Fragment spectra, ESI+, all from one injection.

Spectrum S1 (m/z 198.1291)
#1 41.0383 | 5 = C3H5+ (C11H11N lost)
#2 69.0690 | 31 = C5H9+ (C9H7N lost)
#3 90.9735 | 9
#4 91.0540 | 8 = C7H7+ (C7H9N lost)
#5 99.0466 | 17
#6 130.0657 | 17 = C9H8N+ (C5H8 lost)
#7 137.0589 | 8
#8 141.0281 | 13
#9 144.0797 | 24 = C10H10N+ (C4H6 lost)
#10 154.0684 | 11
#11 156.0795 | 30 = C11H10N+ (C3H6 lost)
#12 157.0989 | 7
#13 168.0822 | 48
#14 169.0853 | 62
#15 170.0951 | 8 = C12H12N+ (C2H4 lost)
#16 182.0956 | 2
#17 183.1042 | 62 = C13H13N+•
#18 198.1276 | 100 = precursor
Annotation: The ion is C14H16N+. Retention time: 7.6 min.

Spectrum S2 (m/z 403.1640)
#1 107.0481 | 2
#2 182.0557 | 2
#3 190.0485 | 4
#4 203.0535 | 2
#5 204.0631 | 19 = C9H11NNaO3+ (C13H13NO lost)
#6 205.0716 | 12
#7 206.0602 | 7 = C14H8NO+ (C8H16NNaO3 lost)
#8 213.0781 | 2
#9 214.0832 | 2
#10 240.1404 | 1
#11 243.0790 | 1
#12 331.1383 | 2
#13 340.1478 | 4
#14 371.1372 | 3
#15 372.1440 | 13 = C21H21N2NaO3+•
#16 388.1395 | 100 = C21H21N2NaO4+•
#17 389.1355 | 2
#18 403.1621 | 47 = precursor
Annotation: Likely formula C22H24N2O4 ([M+Na]+, ion C22H24N2NaO4+). Retention time: 8.2 min.

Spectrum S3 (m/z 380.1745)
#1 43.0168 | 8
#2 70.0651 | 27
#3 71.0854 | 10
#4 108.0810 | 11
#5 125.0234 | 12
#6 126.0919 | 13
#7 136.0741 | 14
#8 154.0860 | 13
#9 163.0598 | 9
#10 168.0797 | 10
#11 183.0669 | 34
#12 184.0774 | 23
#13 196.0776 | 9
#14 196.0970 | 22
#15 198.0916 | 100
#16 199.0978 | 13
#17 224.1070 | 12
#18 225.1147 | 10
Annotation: Ranked ion formulas (unconfirmed): C16H30NO7S+ (95% of fragment height). Low-mass fragments fit 126.0919 C7H12NO+, 125.0234 C6H5O3+, 108.0810 C7H10N+, 71.0854 C5H11+, 70.0651 C4H8N+, 43.0168 C2H3O+. Often a marker: 70.0651 (proline immonium); isomers are possible. Retention time: 8.2 min.

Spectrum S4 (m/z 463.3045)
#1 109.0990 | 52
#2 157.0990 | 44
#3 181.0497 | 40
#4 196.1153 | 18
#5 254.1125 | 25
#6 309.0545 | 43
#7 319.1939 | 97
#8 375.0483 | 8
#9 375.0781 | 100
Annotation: Best ion formula, uncertain: C25H44NaO6+. Some main peaks are unassigned, so the spectrum may be mixed. Retention time: 8.3 min.

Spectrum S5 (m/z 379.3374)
#1 41.0380 | 17 = C3H5+
#2 43.0533 | 5 = C3H7+
#3 55.0536 | 16 = C4H7+
#4 57.0692 | 21 = C4H9+
#5 67.0535 | 7 = C5H7+
#6 69.0693 | 100 = C5H9+
#7 81.0697 | 13 = C6H9+
#8 83.0852 | 13 = C6H11+
#9 91.0535 | 5 = C7H7+
#10 93.0695 | 7 = C7H9+
#11 95.0847 | 7 = C7H11+
#12 105.0693 | 10 = C8H9+
#13 107.0847 | 7 = C8H11+
#14 117.0697 | 5 = C9H9+
#15 119.0851 | 5 = C9H11+
#16 131.0850 | 6 = C10H11+
#17 145.1006 | 9 = C11H13+
#18 159.1164 | 7 = C12H15+
Annotation: The ion is C28H43+. This scan alone may not settle the call. Retention time: 8.4 min.
Structure candidates, most likely first: 23% Ergosterol, CC(C)C(C)C=CC(C)C1CCC2C3=CC=C4CC(O)CCC4(C)C3CCC21C as [M+H-H2O]+; 7% CC(C)C(C)C=CC(C)C1CCC2C3C(O)C=C4CC(O)CCC4(C)C3CCC12C as [M+H-2H2O]+; 4% CC1=C(C=CC2=CCCC3(C)C2CCC3C(C)C=CC(C)C(C)C)CC(O)CC1 as [M+H-H2O]+; 3% ergosta-7,22-diene-3beta,6beta-diol, CC(C)C(C)C=CC(C)C1CCC2C3=CC(O)C4CC(O)CCC4(C)C3CCC21C as [M+H-2H2O]+; 63% none of these

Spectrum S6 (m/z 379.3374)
#1 41.0377 | 12 = C3H5+
#2 43.0533 | 10 = C3H7+
#3 55.0534 | 24 = C4H7+
#4 57.0693 | 14 = C4H9+
#5 67.0534 | 13 = C5H7+
#6 69.0692 | 100 = C5H9+
#7 79.0543 | 5 = C6H7+
#8 81.0699 | 16 = C6H9+
#9 83.0855 | 16 = C6H11+
#10 93.0695 | 8 = C7H9+
#11 105.0691 | 8 = C8H9+
#12 107.0847 | 11 = C8H11+
#13 119.0847 | 5 = C9H11+
#14 129.0690 | 6 = C10H9+
#15 131.0853 | 7 = C10H11+
#16 143.0843 | 6 = C11H11+
#17 145.1004 | 12 = C11H13+
#18 159.1161 | 14 = C12H15+
Annotation: The ion is C28H43+. Likely class: Steroids and steroid derivatives. This scan alone may not settle the call. Retention time: 9.1 min.
Structure candidates, most likely first: 23% Ergosterol, CC(C)C(C)C=CC(C)C1CCC2C3=CC=C4CC(O)CCC4(C)C3CCC21C as [M+H-H2O]+; 7% CC(C)C(C)C=CC(C)C1CCC2C3C(O)C=C4CC(O)CCC4(C)C3CCC12C as [M+H-2H2O]+; 4% CC1=C(C=CC2=CCCC3(C)C2CCC3C(C)C=CC(C)C(C)C)CC(O)CC1 as [M+H-H2O]+; 3% ergosta-7,22-diene-3beta,6beta-diol, CC(C)C(C)C=CC(C)C1CCC2C3=CC(O)C4CC(O)CCC4(C)C3CCC21C as [M+H-2H2O]+; 63% none of these

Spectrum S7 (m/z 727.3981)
#1 196.1119 | 12
#2 197.1145 | 4
#3 239.0694 | 8 = C15H11O3+
#4 241.0838 | 3
#5 269.1148 | 25
#6 269.1734 | 5
#7 270.1140 | 7
#8 280.1051 | 3
#9 287.1413 | 4
#10 375.1927 | 100
#11 375.8047 | 3
#12 376.1957 | 7
#13 377.0446 | 3
#14 381.2809 | 3
#15 492.1121 | 3
#16 571.1387 | 4
#17 572.1443 | 4
#18 599.1479 | 4
Annotation: Best ion formula, uncertain: C46H56NaO6+. Another ion of the same compound would help confirm this. Retention time: 9.3 min.

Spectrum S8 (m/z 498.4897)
#1 70.0638 | 4
#2 83.0852 | 3 = C6H11+
#3 102.0925 | 1
#4 187.2296 | 1
#5 226.1790 | 3 = C13H24NO2+
#6 227.2017 | 1
#7 239.2363 | 1 = C16H31O+
#8 249.2604 | 1
#9 255.2320 | 15 = C16H31O2+
#10 255.9064 | 1
#11 270.2788 | 12 = C17H36NO+
#12 271.2847 | 1
#13 298.3069 | 2
#14 313.2736 | 2 = C19H37O3+ (C12H27N lost)
#15 464.1840 | 1
#16 495.7914 | 1
#17 498.4886 | 100 = precursor
Annotation: Best ion formula, uncertain: C31H64NO3+. Retention time: 9.3 min.

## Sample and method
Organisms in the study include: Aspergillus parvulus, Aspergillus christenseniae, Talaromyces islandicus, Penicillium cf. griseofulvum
MS platform: 6545 Q-TOF LC/MS
Data set: Production of fungal quinones - problems and prospects MS data
Accession: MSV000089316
